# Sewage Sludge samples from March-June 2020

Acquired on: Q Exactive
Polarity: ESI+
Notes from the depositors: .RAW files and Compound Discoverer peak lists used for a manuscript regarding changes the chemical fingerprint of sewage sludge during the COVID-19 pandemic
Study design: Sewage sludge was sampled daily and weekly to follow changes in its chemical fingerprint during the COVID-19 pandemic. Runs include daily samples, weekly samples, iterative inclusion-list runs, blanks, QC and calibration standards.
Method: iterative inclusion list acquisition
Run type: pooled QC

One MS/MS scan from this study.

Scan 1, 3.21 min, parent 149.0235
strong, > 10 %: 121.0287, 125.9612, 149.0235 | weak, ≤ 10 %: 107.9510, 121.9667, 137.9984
The ion is C8H5O3+.
